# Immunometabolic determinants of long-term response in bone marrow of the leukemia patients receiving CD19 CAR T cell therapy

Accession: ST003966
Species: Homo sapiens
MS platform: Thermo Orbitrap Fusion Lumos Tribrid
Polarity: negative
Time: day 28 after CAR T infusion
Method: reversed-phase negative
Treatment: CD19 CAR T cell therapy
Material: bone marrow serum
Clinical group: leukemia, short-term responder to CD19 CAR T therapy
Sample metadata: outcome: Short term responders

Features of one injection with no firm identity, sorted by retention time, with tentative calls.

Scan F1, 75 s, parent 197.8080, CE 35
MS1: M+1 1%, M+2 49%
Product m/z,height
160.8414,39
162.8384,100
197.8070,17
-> Reads as inorganic or metal-containing ion. A better scan would help confirm this.

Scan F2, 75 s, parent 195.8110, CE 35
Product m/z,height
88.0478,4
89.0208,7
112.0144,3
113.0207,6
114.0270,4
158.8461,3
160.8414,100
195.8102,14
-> Reads as inorganic or metal-containing ion. A better scan would help confirm this.

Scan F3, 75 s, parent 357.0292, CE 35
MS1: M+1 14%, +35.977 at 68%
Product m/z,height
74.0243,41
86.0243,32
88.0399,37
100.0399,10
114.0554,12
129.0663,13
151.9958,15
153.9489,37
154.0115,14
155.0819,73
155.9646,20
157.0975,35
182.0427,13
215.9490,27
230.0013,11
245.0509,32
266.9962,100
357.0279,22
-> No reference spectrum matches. No formula scored well. Neutral losses: C8H13NO5 to 153.9489.

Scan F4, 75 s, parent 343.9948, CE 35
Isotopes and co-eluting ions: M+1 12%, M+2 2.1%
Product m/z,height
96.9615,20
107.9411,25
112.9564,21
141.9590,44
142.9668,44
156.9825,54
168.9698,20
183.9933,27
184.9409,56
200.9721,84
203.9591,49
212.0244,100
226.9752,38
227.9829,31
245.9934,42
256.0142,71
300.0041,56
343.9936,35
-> Reads as inorganic or metal-containing ion.

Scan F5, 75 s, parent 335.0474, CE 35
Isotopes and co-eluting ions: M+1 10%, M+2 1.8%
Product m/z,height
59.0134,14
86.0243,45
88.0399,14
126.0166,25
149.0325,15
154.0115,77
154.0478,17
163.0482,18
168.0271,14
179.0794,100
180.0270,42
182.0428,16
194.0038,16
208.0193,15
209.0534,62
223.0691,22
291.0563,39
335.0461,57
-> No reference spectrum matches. No formula scored well. Neutral losses: CO2 to 291.0563.

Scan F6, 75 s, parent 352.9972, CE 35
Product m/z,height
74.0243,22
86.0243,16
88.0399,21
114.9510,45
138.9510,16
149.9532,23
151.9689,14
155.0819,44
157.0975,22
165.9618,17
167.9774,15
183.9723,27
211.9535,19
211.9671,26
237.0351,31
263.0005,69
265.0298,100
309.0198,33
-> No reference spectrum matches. No formula scored well. The spectrum may be mixed.

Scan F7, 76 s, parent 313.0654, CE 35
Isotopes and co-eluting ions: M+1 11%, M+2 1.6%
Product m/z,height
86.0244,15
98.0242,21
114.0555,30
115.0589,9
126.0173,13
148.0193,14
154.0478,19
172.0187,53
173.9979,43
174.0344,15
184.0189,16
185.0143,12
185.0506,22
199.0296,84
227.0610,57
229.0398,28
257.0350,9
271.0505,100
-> Ion formula C10H14N2NaO8-; adduct and structure open. Another ion of the same compound would help confirm this.

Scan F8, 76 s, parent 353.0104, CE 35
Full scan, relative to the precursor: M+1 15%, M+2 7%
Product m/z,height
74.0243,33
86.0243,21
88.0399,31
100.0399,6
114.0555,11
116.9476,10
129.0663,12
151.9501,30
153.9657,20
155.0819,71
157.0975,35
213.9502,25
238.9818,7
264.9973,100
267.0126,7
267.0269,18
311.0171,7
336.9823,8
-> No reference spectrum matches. No formula scored well.

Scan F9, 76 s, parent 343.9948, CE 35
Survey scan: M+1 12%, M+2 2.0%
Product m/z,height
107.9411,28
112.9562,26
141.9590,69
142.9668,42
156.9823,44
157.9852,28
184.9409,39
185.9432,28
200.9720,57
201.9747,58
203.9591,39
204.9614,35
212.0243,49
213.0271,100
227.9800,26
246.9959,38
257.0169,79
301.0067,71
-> Reads as inorganic or metal-containing ion.

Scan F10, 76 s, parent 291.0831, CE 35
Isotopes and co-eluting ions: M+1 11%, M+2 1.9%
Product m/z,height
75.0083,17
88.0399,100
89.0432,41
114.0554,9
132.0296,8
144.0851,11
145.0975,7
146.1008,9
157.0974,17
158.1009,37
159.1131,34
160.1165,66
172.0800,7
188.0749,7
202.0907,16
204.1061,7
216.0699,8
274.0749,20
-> [M-H]- of C10H16N2O8; probably EDTA, O=C(O)CN(CCN(CC(=O)O)CC(=O)O)CC(=O)O or a near isomer. Much of the strong signal is not assigned to this ion.

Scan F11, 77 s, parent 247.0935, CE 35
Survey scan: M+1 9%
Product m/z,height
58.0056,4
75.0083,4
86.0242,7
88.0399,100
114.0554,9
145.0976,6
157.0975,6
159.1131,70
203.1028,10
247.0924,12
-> [M-H]- of C9H16N2O6, probably 2-[2-[bis(carboxymethyl)amino]ethyl-methylamino]acetic acid, CN(CCN(CC(=O)O)CC(=O)O)CC(=O)O.
Peak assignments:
247.0924 C9H15N2O6- (precursor)
203.1028 C8H15N2O4- (loss of CO2)
159.1131 C7H15N2O2- (loss of C2O4)
157.0975 C7H13N2O2- (loss of C2H2O4)
145.0976 C6H13N2O2- (loss of C3H2O4)
114.0554 C5H8NO2- from *CCN(C)CC(=O)O
88.0399 C3H6NO2- (loss of C6H9NO4)
86.0242 C3H4NO2- (loss of C6H11NO4)
75.0083 C2H3O3- (loss of C7H12N2O3)
Structure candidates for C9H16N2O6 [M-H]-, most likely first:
2-[2-[bis(carboxymethyl)amino]ethyl-methylamino]acetic acid, CN(CCN(CC(=O)O)CC(=O)O)CC(=O)O: 76%
not listed: 24%

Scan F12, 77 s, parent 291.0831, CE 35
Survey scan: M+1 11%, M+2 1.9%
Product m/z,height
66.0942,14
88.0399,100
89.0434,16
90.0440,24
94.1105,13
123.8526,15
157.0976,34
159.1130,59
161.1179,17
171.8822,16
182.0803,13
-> Tentatively EDTA, O=C(O)CN(CCN(CC(=O)O)CC(=O)O)CC(=O)O (C10H16N2O8, [M-H]-).
Peak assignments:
159.1130 C7H15N2O2- (loss of C3O6)
157.0976 C7H13N2O2- (loss of C3H2O6)
88.0399 C3H6NO2-
Structure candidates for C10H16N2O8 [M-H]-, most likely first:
EDTA, O=C(O)CN(CCN(CC(=O)O)CC(=O)O)CC(=O)O: 70%
not listed: 30%

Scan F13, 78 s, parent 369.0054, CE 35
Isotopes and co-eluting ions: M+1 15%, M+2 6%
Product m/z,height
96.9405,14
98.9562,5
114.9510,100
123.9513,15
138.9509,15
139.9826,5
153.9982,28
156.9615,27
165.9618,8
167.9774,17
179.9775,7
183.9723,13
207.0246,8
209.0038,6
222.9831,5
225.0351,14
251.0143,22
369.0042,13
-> Reads as inorganic or metal-containing ion.

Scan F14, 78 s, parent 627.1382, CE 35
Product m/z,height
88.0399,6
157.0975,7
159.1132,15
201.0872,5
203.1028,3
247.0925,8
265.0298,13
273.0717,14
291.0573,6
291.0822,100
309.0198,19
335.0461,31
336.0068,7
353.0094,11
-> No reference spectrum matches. No formula scored well. The spectrum may be mixed.

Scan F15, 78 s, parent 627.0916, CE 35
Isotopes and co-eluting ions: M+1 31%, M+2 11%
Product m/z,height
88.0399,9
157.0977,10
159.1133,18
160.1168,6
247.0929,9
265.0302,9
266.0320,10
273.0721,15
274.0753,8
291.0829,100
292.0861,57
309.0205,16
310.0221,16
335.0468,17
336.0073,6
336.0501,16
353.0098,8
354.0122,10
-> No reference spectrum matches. No formula scored well.

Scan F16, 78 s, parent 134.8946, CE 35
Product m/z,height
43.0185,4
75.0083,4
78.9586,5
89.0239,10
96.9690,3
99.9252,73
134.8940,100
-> Reads as inorganic or metal-containing ion. A better scan would help confirm this.

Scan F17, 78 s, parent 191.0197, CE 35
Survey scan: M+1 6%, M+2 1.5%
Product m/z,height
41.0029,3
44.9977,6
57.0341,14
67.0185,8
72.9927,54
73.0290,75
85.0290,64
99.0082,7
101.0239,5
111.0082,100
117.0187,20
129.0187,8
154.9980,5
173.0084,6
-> Tentative composition C6H7O7-. This spectrum alone may not be enough to confirm it.
Peak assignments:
173.0084 C6H5O6- (loss of H2O)
129.0187 C5H5O4- (loss of CH2O3)
117.0187 C4H5O4- (loss of C2H2O3)
111.0082 C5H3O3- (loss of CH4O4)
101.0239 C4H5O3- (loss of C2H2O4)
99.0082 C4H3O3- (loss of C2H4O4)
85.0290 C4H5O2- (loss of C2H2O5)
73.0290 C3H5O2- (loss of C3H2O5)
72.9927 C2HO3- (loss of C4H6O4)
67.0185 C4H3O- (loss of C2H4O6)
57.0341 C3H5O- (loss of C3H2O6)
44.9977 CHO2- (loss of C5H6O5)
Structure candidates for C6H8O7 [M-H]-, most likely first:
5-[(1S)-1,2-dihydroxyethyl]-3,3-dihydroxyoxolane-2,4-dione, O=C1OC(C(O)CO)C(=O)C1(O)O: 6%
O=C1OC(C(O)CO)C2(O)OC12O: 5%
5-[(1S)-1,2-dihydroxyethyl]-3,4,5-trihydroxyfuran-2-one, O=C1OC(O)(C(O)CO)C(O)=C1O: 4%
O=C1OC(C(O)CO)C(O)=C1OO: 4%
not listed: 81%

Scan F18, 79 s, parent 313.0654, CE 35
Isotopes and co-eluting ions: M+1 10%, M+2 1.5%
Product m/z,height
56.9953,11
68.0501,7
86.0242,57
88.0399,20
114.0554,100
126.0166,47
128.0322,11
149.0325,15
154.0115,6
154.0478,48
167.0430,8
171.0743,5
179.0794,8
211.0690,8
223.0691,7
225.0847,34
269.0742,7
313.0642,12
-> Tentatively EDTA, O=C(O)CN(CCN(CC(=O)O)CC(=O)O)CC(=O)O (C10H16N2O8, [M+Na-2H]-). Another ion of the same compound would help confirm this.
Peak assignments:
313.0642 C10H14N2NaO8- (precursor)
269.0742 C9H14N2NaO6- (loss of CO2)
225.0847 C8H14N2NaO4- (loss of C2O4)
223.0691 C8H12N2NaO4- (loss of C2H2O4)
211.0690 C7H12N2NaO4- (loss of C3H2O4)
179.0794 C7H12N2NaO2- (loss of C3H2O6)
167.0430 C5H8N2NaO3- (loss of C5H6O5)
154.0478 C5H9NNaO3- (loss of C5H5NO5)
154.0115 C4H5NNaO4- (loss of C6H9NO4)
149.0325 C5H6N2NaO2- (loss of C5H8O6)
128.0322 C3H7NNaO3- (loss of C7H7NO5)
126.0166 C3H5NNaO3- (loss of C7H9NO5)
114.0554 C5H8NO2- (loss of C5H6NNaO6)
88.0399 C3H6NO2-
86.0242 C3H4NO2-
68.0501 C4H6N-
56.9953 H2NaO2-

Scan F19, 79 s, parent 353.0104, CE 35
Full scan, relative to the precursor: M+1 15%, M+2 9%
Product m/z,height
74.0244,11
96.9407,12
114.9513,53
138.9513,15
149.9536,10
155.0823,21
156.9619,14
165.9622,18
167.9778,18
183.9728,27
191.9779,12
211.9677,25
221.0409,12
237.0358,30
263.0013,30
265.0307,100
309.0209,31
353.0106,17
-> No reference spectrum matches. No formula scored well.

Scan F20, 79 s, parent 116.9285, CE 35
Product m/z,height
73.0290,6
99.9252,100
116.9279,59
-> Reads as inorganic or metal-containing ion. A better scan would help confirm this.

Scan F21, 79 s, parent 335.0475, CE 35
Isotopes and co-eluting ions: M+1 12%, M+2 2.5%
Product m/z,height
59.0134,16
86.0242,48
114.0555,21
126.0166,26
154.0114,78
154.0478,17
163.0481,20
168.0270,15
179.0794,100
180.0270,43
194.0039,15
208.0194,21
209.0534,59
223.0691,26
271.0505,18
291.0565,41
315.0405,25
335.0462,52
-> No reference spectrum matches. No formula scored well. Neutral losses: HF to 315.0405, CO2 to 291.0565.

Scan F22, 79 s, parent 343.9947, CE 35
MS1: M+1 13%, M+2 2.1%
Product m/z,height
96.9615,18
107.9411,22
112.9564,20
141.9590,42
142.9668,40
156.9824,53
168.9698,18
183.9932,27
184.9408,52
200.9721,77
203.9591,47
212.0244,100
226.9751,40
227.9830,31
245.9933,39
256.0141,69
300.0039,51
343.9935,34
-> Reads as inorganic or metal-containing ion.

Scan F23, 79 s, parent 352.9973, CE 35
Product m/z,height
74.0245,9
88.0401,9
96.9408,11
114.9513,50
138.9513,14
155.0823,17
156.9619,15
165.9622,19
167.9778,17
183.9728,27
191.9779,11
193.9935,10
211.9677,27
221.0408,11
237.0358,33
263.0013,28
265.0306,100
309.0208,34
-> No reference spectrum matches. No formula scored well. The spectrum may be mixed.

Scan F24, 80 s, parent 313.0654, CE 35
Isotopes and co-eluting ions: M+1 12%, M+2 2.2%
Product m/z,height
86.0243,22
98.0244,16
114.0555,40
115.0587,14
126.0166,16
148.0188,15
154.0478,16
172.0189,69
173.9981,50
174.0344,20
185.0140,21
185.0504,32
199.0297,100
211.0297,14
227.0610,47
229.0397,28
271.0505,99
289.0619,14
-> Ion formula C10H14N2NaO8-; adduct and structure open. Another ion of the same compound would help confirm this.

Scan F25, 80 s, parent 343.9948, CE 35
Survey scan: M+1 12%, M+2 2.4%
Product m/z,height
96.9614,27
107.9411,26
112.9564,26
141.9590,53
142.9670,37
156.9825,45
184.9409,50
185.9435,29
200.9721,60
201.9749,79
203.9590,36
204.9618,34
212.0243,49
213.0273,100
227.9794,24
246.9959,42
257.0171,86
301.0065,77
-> Reads as inorganic or metal-containing ion.
